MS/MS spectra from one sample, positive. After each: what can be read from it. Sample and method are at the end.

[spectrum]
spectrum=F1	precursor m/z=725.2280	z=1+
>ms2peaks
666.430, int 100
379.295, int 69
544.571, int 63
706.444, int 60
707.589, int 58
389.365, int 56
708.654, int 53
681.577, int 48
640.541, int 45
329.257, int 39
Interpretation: Tentative composition C33H41O18+. A better scan would help confirm this. Much of the strong signal is not assigned to this ion. Observed at 1293 s.

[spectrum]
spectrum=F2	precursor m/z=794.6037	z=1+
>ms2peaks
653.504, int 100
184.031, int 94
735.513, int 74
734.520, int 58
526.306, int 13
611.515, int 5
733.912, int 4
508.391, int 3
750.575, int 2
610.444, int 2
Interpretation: Tentative composition C46H85NO7P+. Observed at 1295 s.

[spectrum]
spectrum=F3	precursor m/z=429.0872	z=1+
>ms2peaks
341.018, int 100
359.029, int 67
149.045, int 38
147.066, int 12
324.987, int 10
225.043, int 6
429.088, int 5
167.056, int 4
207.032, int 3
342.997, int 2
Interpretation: Likely siloxane background ion. Observed at 1295 s.

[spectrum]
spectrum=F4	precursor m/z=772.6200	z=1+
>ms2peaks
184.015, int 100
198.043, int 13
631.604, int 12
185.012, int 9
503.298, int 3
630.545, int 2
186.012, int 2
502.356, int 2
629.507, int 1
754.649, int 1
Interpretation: Tentatively the lipid PC 36:0 (C44H88NO8P, [M+H-H2O]+). A better scan would help confirm this. Observed at 1306 s.
Assigned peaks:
  184.015 = C7H7NO3P+
  198.043 = C9H11O3P+•
  631.604 = C42H79O3+

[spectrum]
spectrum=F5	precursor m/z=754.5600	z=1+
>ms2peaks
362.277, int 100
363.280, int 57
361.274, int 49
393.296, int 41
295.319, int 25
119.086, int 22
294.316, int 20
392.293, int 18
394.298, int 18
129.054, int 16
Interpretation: By mass alone: 129.054 C6H9O3+, 119.086 C9H11+. Observed at 1308 s.

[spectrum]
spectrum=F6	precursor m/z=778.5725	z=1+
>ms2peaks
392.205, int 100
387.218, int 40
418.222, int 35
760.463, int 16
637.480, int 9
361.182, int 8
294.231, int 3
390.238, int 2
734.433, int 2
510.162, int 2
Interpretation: The ion is C45H81NO7P+. A better scan would help confirm this. Observed at 1312 s.

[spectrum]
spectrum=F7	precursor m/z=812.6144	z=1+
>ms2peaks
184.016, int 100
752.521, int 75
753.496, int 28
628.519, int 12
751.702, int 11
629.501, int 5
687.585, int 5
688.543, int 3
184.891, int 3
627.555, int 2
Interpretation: The ion is C46H87NO8P+. A better scan would help confirm this. Much of the strong signal is not assigned to this ion. Observed at 1314 s.

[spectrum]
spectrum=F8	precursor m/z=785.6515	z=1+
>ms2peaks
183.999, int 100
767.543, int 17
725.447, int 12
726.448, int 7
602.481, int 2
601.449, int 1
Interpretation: Likely the lipid SM 40:2;O2 (C45H89N2O6P, [M+H]+). A better scan would help confirm this. Observed at 1318 s.
Assigned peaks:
  183.999 = C3H7NO6P+

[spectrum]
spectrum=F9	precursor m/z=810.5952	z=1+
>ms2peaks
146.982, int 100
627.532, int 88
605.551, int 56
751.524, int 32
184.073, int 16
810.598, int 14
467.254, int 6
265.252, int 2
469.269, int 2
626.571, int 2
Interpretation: The ion is C44H86NNaO8P+. A better scan would help confirm this. Observed at 1324 s.
Assigned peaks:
  146.982 = C2H5NaO4P+
  467.254 = C23H41NaO6P+
  605.551 = C39H73O4+
  751.524 = C41H77NaO8P+ loss of C3H9N
  810.598 = C44H86NNaO8P+ precursor

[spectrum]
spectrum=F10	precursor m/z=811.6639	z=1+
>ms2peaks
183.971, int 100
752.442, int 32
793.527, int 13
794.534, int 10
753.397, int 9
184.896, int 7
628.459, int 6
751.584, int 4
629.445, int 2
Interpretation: The ion is C47H92N2O6P+. A better scan would help confirm this. Much of the strong signal is not assigned to this ion. Observed at 1327 s.

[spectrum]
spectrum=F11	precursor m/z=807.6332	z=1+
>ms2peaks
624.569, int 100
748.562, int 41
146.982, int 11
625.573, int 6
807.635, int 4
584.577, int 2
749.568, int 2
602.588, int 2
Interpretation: Tentatively the lipid SM 40:2;O2 (C45H89N2O6P, [M+Na]+). Observed at 1333 s.
Assigned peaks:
  146.982 = C2H5NaO4P+
  748.562 = C42H80NNaO6P+ loss of C3H9N
  807.635 = C45H89N2NaO6P+ precursor

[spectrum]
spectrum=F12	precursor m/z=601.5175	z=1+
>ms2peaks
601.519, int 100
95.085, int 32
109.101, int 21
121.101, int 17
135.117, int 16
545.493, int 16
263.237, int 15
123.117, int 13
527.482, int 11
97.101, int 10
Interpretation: Tentative composition C39H69O4+. Observed at 1344 s.
Assigned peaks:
  95.085 = C7H11+
  97.101 = C7H13+
  109.101 = C8H13+
  121.101 = C9H13+
  123.117 = C9H15+
  135.117 = C10H15+
  263.237 = C18H31O+
  527.482 = C36H63O2+ loss of C3H6O2
  545.493 = C36H65O3+ loss of C3H4O
  601.519 = C39H69O4+ precursor

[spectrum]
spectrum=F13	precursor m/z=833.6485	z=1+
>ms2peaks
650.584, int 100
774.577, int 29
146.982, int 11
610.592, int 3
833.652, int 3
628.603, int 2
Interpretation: Likely the lipid SM 42:3;O2 (C47H91N2O6P, [M+Na]+). Observed at 1346 s.
Assigned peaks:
  146.982 = C2H5NaO4P+
  774.577 = C44H82NNaO6P+ loss of C3H9N
  833.652 = C47H91N2NaO6P+ precursor

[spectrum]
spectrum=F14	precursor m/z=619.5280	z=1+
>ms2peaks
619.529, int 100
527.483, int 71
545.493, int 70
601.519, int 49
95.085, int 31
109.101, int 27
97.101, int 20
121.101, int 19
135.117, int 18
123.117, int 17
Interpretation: Ion C39H71O5+, likely [M+H]+ of C39H70O5; structure open. Observed at 1346 s.
Assigned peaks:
  95.085 = C7H11+
  97.101 = C7H13+
  109.101 = C8H13+
  121.101 = C9H13+
  123.117 = C9H15+
  135.117 = C10H15+
  527.483 = C36H63O2+ loss of C3H8O3
  545.493 = C36H65O3+ loss of C3H6O2
  601.519 = C39H69O4+ loss of H2O
  619.529 = C39H71O5+ precursor

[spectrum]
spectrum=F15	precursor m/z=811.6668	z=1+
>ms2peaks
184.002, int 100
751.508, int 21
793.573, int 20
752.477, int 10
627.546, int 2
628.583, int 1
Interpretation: The ion is C47H92N2O6P+. A better scan would help confirm this. Observed at 1350 s.

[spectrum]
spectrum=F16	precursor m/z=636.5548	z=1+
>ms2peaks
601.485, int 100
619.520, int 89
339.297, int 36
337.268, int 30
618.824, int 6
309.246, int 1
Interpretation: Tentative composition C39H74NO5+. Much of the strong signal is not assigned to this ion. Observed at 1350 s.

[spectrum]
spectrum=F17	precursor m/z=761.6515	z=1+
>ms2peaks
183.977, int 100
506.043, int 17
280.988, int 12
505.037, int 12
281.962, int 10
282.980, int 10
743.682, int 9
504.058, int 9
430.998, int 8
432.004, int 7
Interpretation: Tentative composition C43H90N2O6P+. A better scan would help confirm this. Much of the strong signal is not assigned to this ion. Observed at 1352 s.

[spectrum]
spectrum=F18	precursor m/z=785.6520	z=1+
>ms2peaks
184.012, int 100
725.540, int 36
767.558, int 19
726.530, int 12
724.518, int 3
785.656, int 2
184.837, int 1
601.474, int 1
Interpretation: Tentative composition C45H90N2O6P+. Observed at 1353 s.

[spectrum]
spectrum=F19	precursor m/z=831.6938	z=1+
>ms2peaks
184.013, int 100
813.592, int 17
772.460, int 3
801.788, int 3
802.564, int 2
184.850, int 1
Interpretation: Likely the lipid SM 42:1;O3 (C47H95N2O7P, [M+H]+). A better scan would help confirm this. Observed at 1355 s.

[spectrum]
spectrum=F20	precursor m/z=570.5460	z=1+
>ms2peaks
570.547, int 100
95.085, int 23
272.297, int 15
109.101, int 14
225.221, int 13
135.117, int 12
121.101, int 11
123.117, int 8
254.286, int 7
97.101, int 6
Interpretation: By mass alone: 135.117 C10H15+, 123.117 C9H15+, 121.101 C9H13+, 109.101 C8H13+, 97.101 C7H13+, 95.085 C7H11+. Observed at 1358 s.

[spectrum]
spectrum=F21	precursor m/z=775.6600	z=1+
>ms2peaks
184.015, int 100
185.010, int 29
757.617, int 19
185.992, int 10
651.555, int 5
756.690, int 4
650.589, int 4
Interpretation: Tentatively the lipid PE-Cer 42:1;O2 (C44H89N2O6P, [M+H]+). The selected precursor is its M+2 isotope peak. Observed at 1361 s.

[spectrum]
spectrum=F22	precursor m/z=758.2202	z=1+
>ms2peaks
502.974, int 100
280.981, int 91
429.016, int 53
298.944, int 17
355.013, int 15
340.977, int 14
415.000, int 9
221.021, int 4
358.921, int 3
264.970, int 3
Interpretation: Likely siloxane background ion. A better scan would help confirm this. Observed at 1363 s.

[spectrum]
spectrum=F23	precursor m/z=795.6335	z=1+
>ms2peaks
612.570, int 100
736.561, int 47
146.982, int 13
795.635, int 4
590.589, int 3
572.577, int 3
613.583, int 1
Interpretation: Ion C44H89N2NaO6P+, likely [M+Na]+ of C44H89N2O6P; structure open. Class: Sphingolipids. Observed at 1363 s.
Assigned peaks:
  146.982 = C2H5NaO4P+
  736.561 = C41H80NNaO6P+ loss of C3H9N
  795.635 = C44H89N2NaO6P+ precursor

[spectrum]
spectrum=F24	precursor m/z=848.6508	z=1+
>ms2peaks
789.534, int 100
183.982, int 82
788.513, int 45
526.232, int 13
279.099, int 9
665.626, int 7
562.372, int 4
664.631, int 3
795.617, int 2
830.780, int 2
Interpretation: Tentative composition C50H91NO7P+. A better scan would help confirm this. Much of the strong signal is not assigned to this ion. Observed at 1366 s.

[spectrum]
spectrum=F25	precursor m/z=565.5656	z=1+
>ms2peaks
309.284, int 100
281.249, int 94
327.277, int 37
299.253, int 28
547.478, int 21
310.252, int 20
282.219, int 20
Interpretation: The ion is C36H73N2O2+. A better scan would help confirm this. Much of the strong signal is not assigned to this ion. Observed at 1368 s.

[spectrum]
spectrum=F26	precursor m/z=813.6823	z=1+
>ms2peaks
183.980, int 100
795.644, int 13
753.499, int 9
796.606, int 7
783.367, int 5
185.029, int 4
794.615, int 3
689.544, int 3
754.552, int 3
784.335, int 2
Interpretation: Tentative composition C47H94N2O6P+. A better scan would help confirm this. Observed at 1368 s.

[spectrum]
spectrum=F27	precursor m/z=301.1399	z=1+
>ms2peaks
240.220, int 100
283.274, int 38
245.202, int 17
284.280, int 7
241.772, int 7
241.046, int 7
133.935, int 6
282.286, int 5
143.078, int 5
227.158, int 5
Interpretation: The ion is C16H22NaO4+. This ion alone may not settle the call. Observed at 1371 s.

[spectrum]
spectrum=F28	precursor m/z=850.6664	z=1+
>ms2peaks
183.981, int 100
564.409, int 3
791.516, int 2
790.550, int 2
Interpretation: Tentative composition C50H93NO7P+. A better scan would help confirm this. Much of the strong signal is not assigned to this ion. Observed at 1372 s.

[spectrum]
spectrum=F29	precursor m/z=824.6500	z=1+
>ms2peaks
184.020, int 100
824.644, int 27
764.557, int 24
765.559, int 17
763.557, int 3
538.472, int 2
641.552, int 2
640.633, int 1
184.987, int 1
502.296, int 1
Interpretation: Tentative composition C48H91NO7P+. A better scan would help confirm this. Much of the strong signal is not assigned to this ion. Observed at 1374 s.

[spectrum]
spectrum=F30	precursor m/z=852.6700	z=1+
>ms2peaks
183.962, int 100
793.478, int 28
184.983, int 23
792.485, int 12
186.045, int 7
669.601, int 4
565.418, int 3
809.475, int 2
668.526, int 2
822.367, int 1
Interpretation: Tentative composition C50H93NO7P+. The selected precursor is its M+2 isotope peak. Observed at 1375 s.

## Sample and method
Mass spectrometer: LTQ Velos ETD
Preparation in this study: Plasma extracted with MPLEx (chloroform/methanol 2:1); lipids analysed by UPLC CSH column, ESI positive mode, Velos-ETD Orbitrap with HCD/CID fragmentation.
Method: LC-MS/MS lipidomics, positive mode
Run type: pooled QC
Project: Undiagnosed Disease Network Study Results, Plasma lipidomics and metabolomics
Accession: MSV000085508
